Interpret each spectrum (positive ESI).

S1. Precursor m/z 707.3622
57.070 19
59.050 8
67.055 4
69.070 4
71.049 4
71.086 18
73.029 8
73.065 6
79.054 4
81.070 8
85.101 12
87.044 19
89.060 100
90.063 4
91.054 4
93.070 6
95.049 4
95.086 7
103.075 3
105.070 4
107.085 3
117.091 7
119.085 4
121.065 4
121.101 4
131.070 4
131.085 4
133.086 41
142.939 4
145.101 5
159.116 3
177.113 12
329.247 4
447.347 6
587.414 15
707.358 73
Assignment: Candidate ion formulas, none certain: C37H55O13+, score 0.60. The first would be C37H54O13 as [M+H]+. If C37H55O13+: fragments: 447.347 C28H47O4+, 177.113 C8H17O4+, 145.101 C11H13+, 121.101 C9H13+, 121.065 C8H9O+, 117.091 C6H13O2+, 95.086 C7H11+, 93.070 C7H9+, 89.060 C4H9O2+, 87.044 C4H7O2+, 85.101 C6H13+, 81.070 C6H9+, 79.054 C6H7+, 73.065 C4H9O+, 73.029 C3H5O2+, 71.086 C5H11+, 59.050 C3H7O+, 57.070 C4H9+. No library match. It comes off at 369 s.

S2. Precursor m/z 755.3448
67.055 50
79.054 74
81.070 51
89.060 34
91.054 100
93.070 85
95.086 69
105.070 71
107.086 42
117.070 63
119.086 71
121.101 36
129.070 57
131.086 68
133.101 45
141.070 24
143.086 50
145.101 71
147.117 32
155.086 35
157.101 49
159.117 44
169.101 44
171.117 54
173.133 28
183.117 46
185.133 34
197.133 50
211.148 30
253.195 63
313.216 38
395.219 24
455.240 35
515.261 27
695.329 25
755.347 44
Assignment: Fragments with one fitting formula: 173.133 C13H17+, 171.117 C13H15+, 169.101 C13H13+, 159.117 C12H15+, 157.101 C12H13+, 155.086 C12H11+, 147.117 C11H15+, 145.101 C11H13+, 143.086 C11H11+, 141.070 C11H9+, 131.086 C10H11+, 129.070 C10H9+, 121.101 C9H13+, 119.086 C9H11+, 117.070 C9H9+, 107.086 C8H11+, 105.070 C8H9+, 95.086 C7H11+, 93.070 C7H9+, 91.054 C7H7+, 89.060 C4H9O2+, 81.070 C6H9+, 79.054 C6H7+, 67.055 C5H7+. Commonly read as 91.054 (benzyl or tropylium), 89.060 (polyethylene glycol unit), though other structures fit. Candidate ion formulas, none certain: C32H55N2O18+, score 0.43; C37H55O16+, score 0.17. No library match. It comes off at 368 s.

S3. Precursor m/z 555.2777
57.070 13 C4H9+
67.055 12 C5H7+
69.034 86 C4H5O+
71.086 6 C5H11+
79.054 11 C6H7+
81.034 12 C5H5O+
81.070 13 C6H9+
87.044 6 C4H7O2+
89.060 31 C4H9O2+
91.054 16 C7H7+
93.070 29 C7H9+
95.049 6 C6H7O+
95.086 20 C7H11+
105.070 14 C8H9+
107.086 12 C8H11+
109.101 7 C8H13+
117.070 33 C9H9+
119.086 11 C9H11+
121.065 8 C8H9O+
121.101 8 C9H13+
129.055 12 C6H9O3+
131.086 23 C10H11+
133.086 17
133.101 38
135.117 7 C10H15+
149.133 12 C11H17+
159.117 45 C12H15+
177.127 54 C12H17O+
227.200 7 C14H27O2+
281.247 9 C18H33O2+
319.152 10 C16H24NaO5+
375.214 11 C20H32NaO5+
379.172 8 C18H28NaO7+
435.236 23 C22H36NaO7+
495.257 52 C24H40NaO9+ (loss of C2H4O2)
555.277 100 precursor
Assignment: Tentative composition C26H44NaO11+. This ion alone may not settle the call. It comes off at 367 s.

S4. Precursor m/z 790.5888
57.034 7 C3H5O+
59.050 100 C3H7O+
87.044 2
89.060 3
99.081 2
101.096 2
115.075 5 C6H11O2+
117.091 36 C6H13O2+
175.133 12 C9H19O3+
233.175 3
447.348 3
Assignment: Likely CC(O)COC(C)COC(C)COC(C)COC(C)COC(C)COC(C)COC(C)COC(C)COC(C)COC(C)COC(C)COC(C)CO (C39H80O14, [M+NH4]+). It comes off at 365 s.
Chance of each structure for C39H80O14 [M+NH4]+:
  CC(O)COC(C)COC(C)COC(C)COC(C)COC(C)COC(C)COC(C)COC(C)COC(C)COC(C)COC(C)COC(C)CO, p=77%
  none of these, p=23%

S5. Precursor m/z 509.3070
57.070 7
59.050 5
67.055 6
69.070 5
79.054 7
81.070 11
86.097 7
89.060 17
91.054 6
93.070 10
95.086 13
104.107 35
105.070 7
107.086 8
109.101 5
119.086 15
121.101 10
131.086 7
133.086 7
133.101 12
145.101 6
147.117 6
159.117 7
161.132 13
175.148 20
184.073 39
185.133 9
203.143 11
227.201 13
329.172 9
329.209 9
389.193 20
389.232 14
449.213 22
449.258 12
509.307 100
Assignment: Fragments with one fitting formula: 161.132 C12H17+, 159.117 C12H15+, 147.117 C11H15+, 145.101 C11H13+, 131.086 C10H11+, 121.101 C9H13+, 119.086 C9H11+, 109.101 C8H13+, 107.086 C8H11+, 105.070 C8H9+, 104.107 C5H14NO+, 95.086 C7H11+, 93.070 C7H9+, 91.054 C7H7+, 89.060 C4H9O2+, 86.097 C5H12N+, 81.070 C6H9+, 79.054 C6H7+, 69.070 C5H9+, 67.055 C5H7+, 59.050 C3H7O+, 57.070 C4H9+. Commonly read as 104.107 (choline), 91.054 (benzyl or tropylium), 89.060 (polyethylene glycol unit), though other structures fit. No formula scored well. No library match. It comes off at 366 s.

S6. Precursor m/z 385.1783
57.070 7 C4H9+
67.055 1 C5H7+
71.086 4 C5H11+
79.054 2 C6H7+
81.070 3 C6H9+
85.029 9 C4H5O2+
85.101 4 C6H13+
89.060 6
93.070 2 C7H9+
95.086 3 C7H11+
98.975 3
105.070 1 C8H9+
107.085 1 C8H11+
109.101 1 C8H13+
116.986 3
119.085 1 C9H11+
121.101 2 C9H13+
133.086 2
133.101 1
134.997 2
135.117 1 C10H15+
147.117 2 C11H15+
177.007 2
184.101 1
205.107 1
207.054 2
233.070 3
235.116 2
251.081 2
277.095 2
293.142 1
315.156 3
321.123 1
363.222 3
363.722 1
385.179 100 precursor
Assignment: Tentative composition C21H30KO4+. A better scan would help confirm this. It comes off at 371 s.

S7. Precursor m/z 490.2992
67.055 8 C5H7+
81.070 17 C6H9+
83.049 8 C5H7O+
85.029 13 C4H5O2+
89.060 11 C4H9O2+
91.054 10 C7H7+
93.070 12 C7H9+
95.049 28 C6H7O+
95.086 15 C7H11+
105.070 12 C8H9+
107.086 12 C8H11+
109.101 10 C8H13+
119.086 17 C9H11+
121.101 10 C9H13+
131.085 11 C10H11+
133.101 23
135.117 12 C10H15+
145.101 11 C11H13+
147.117 8 C11H15+
149.133 11 C11H17+
159.117 14 C12H15+
161.133 10 C12H17+
173.133 10 C13H17+
175.148 40 C13H19+
215.180 37 C16H23+
233.190 58 C16H25O+
293.211 30 C18H29O3+
353.233 18 C20H33O5+
384.160 15
385.155 16
401.167 30
402.170 100
403.166 90
404.166 11
420.181 20
421.176 21
Assignment: C24H44NO9+; most likely C24H40O9 as [M+NH4]+. No structure assigned. It comes off at 367 s.

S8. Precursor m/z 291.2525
57.070 19 C4H9+
71.086 19 C5H11+
85.101 18 C6H13+
89.060 100
107.070 5 C4H11O3+
133.086 12
151.097 39 C6H15O4+
Assignment: [M+H]+ of C16H34O4; a weak lead is 2-[2-(2-decoxyethoxy)ethoxy]ethanol, CCCCCCCCCCOCCOCCOCCO or something close to it. It comes off at 370 s.
Chance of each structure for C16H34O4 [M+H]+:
  2-[2-(2-decoxyethoxy)ethoxy]ethanol, CCCCCCCCCCOCCOCCOCCO, p=53%
  2-[2-(2-decan-2-yloxyethoxy)ethoxy]ethanol, CCCCCCCCC(C)OCCOCCOCCO, p=4%
  none of these, p=43%

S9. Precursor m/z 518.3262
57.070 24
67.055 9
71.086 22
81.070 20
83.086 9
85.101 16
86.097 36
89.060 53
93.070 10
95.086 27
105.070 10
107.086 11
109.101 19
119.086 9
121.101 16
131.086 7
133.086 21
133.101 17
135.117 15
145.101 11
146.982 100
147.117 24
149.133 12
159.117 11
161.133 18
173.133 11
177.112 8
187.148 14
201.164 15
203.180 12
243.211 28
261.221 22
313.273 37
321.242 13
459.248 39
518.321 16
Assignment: Fragments with one fitting formula: 173.133 C13H17+, 161.133 C12H17+, 159.117 C12H15+, 149.133 C11H17+, 147.117 C11H15+, 145.101 C11H13+, 135.117 C10H15+, 131.086 C10H11+, 121.101 C9H13+, 119.086 C9H11+, 109.101 C8H13+, 107.086 C8H11+, 105.070 C8H9+, 95.086 C7H11+, 93.070 C7H9+, 89.060 C4H9O2+, 86.097 C5H12N+, 85.101 C6H13+, 83.086 C6H11+, 81.070 C6H9+, 71.086 C5H11+, 67.055 C5H7+, 57.070 C4H9+. Commonly read as 89.060 (polyethylene glycol unit), 86.097 (leucine or isoleucine immonium), though other structures fit. No formula scored well. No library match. It comes off at 369 s.

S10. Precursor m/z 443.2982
55.055 2 C4H7+
57.070 2 C4H9+
67.055 5 C5H7+
69.070 2 C5H9+
71.086 2 C5H11+
73.029 2 C3H5O2+
79.054 5 C6H7+
81.070 9 C6H9+
83.086 1 C6H11+
85.028 2 C4H5O2+
85.065 1 C5H9O+
89.060 6
91.054 6 C7H7+
93.070 8 C7H9+
95.086 13 C7H11+
105.070 7 C8H9+
107.086 10 C8H11+
109.101 7 C8H13+
119.086 9 C9H11+
121.101 14 C9H13+
123.117 3 C9H15+
133.086 2
133.101 13
135.117 5 C10H15+
147.117 14 C11H15+
148.120 1
149.133 2 C11H17+
161.133 8 C12H17+
165.091 2 C10H13O2+
175.148 3 C13H19+
203.180 21 C15H23+
204.183 1
263.201 3 C17H27O2+
293.210 1 C18H29O3+
337.238 2 C20H33O4+
443.298 100 precursor
Assignment: Tentative composition C24H43O7+. A better scan would help confirm this. It comes off at 366 s.
Chance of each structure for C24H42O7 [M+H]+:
  Ascorbyl stearate, CCCCCCCCCCCCCCCCCC(=O)OCC(O)C1OC(=O)C(O)=C1O, p=19%
  none of these, p=81%

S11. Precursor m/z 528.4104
57.070 15 C4H9+
71.086 20 C5H11+
73.065 3
83.086 3
85.101 21 C6H13+
87.044 6 C4H7O2+
89.060 100 C4H9O2+
99.117 2
117.091 3
133.086 58
141.164 3
177.112 17 C8H17O4+
221.139 3
283.174 3
371.228 9 C16H35O9+
401.168 5
447.347 4
511.384 3
Assignment: Likely CCCCCCCCCCOCCOCCOCCOCCOCCOCCOCCOCCO or a close isomer (C26H54O9, [M+NH4]+). It comes off at 367 s.
Chance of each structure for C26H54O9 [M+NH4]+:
  CCCCCCCCCCOCCOCCOCCOCCOCCOCCOCCOCCO, p=71%
  none of these, p=29%

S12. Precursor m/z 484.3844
57.070 15 C4H9+
71.086 19 C5H11+
73.065 2
85.101 19 C6H13+
87.044 5 C4H7O2+
89.060 100 C4H9O2+
99.117 3
133.086 64
177.112 16 C8H17O4+
221.138 3
239.149 3
283.175 3
327.201 18 C14H31O8+
447.347 3
467.359 5 C24H51O8+ (loss of NH3)
Assignment: [M+NH4]+ of C24H50O8; a weak lead is CCCCCCCCCCOCCOCCOCCOCCOCCOCCOCCO or something close to it. It comes off at 366 s.
Chance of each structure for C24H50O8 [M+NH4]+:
  CCCCCCCCCCOCCOCCOCCOCCOCCOCCOCCO, p=67%
  none of these, p=33%

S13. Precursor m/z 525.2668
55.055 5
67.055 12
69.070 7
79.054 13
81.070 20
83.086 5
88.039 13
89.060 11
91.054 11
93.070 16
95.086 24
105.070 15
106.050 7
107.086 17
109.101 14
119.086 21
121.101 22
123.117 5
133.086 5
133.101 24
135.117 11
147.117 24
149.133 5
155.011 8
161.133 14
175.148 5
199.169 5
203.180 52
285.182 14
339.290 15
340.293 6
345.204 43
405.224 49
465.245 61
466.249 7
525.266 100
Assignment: Losses from the precursor: C2H4O2 to 465.245, C6H12O6 to 345.204. Fragments with one fitting formula: 161.133 C12H17+, 149.133 C11H17+, 147.117 C11H15+, 135.117 C10H15+, 123.117 C9H15+, 121.101 C9H13+, 119.086 C9H11+, 109.101 C8H13+, 107.086 C8H11+, 106.050 C3H8NO3+, 105.070 C8H9+, 95.086 C7H11+, 93.070 C7H9+, 91.054 C7H7+, 89.060 C4H9O2+, 88.039 C3H6NO2+, 83.086 C6H11+, 81.070 C6H9+, 79.054 C6H7+, 69.070 C5H9+, 67.055 C5H7+, 55.055 C4H7+. Commonly read as 91.054 (benzyl or tropylium), 89.060 (polyethylene glycol unit), though other structures fit. Candidate ion formulas, none certain: C22H41N2O12+, score 0.09. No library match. It comes off at 367 s.

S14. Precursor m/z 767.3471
57.070 16 C4H9+
67.055 12 C5H7+
71.086 17 C5H11+
73.065 9 C4H9O+
79.055 21 C6H7+
81.070 19 C6H9+
85.102 13 C6H13+
87.044 25 C4H7O2+
89.060 100 C4H9O2+
91.054 22 C7H7+
93.070 24 C7H9+
95.086 17 C7H11+
105.070 20 C8H9+
107.086 15 C8H11+
117.070 15 C9H9+
119.086 18 C9H11+
121.101 9 C9H13+
129.070 16 C10H9+
131.086 20 C10H11+
133.086 54
133.101 12
143.086 16 C11H11+
145.101 18 C11H13+
147.117 12 C11H15+
155.086 9 C12H11+
157.101 15 C12H13+
159.117 13 C12H15+
169.101 12 C13H13+
171.116 10 C13H15+
177.112 18 C8H17O4+
185.133 10 C14H17+
325.216 9 C22H29O2+
407.220 13
467.240 14 C26H36NaO6+
527.259 10
767.344 17 precursor
Assignment: Tentative composition C36H56NaO16+. This ion alone may not settle the call. It comes off at 369 s.

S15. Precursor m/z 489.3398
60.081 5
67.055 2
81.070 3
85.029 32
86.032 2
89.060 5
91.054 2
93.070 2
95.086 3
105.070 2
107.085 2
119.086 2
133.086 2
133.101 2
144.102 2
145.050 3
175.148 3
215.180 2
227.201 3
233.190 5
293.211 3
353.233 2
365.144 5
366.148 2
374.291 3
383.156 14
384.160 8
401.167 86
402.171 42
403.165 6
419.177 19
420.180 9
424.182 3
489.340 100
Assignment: Fragments with one fitting formula: 89.060 C4H9O2+, 85.029 C4H5O2+, 60.081 C3H10N+. Commonly read as 85.029 (the acylcarnitine marker), though other structures fit. No formula scored well. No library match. It comes off at 368 s.

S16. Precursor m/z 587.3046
55.055 5 C4H7+
57.070 3
67.055 10 C5H7+
69.070 7 C5H9+
71.086 3
79.054 9 C6H7+
81.070 6 C6H9+
87.044 4 C4H7O2+
89.060 15 C4H9O2+
91.054 9 C7H7+
93.070 12 C7H9+
95.086 61 C7H11+
105.070 9 C8H9+
107.086 10 C8H11+
117.070 9 C9H9+
119.086 13 C9H11+
121.101 6 C9H13+
129.070 18 C10H9+
131.086 5 C10H11+
133.086 7
133.101 13
143.086 12 C11H11+
145.101 17 C11H13+
147.117 4 C11H15+
157.101 17 C12H13+
158.109 3
159.117 5 C12H15+
161.133 3
171.117 19 C13H15+
185.132 10 C14H17+
199.169 6 C12H23O2+
227.180 100 C17H23+
228.183 7
287.200 5 C19H27O2+
288.179 3
447.348 3
Assignment: Tentative composition C29H47O12+. It comes off at 366 s.

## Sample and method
Species: Homo sapiens
MS platform: Q Exactive
Study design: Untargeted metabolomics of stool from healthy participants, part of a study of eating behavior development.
Material: stool
Method: C18 RP-UHPLC, Q Exactive, positive mode
Extract: ethanol-water (9:1)
Clinical group: healthy
Title: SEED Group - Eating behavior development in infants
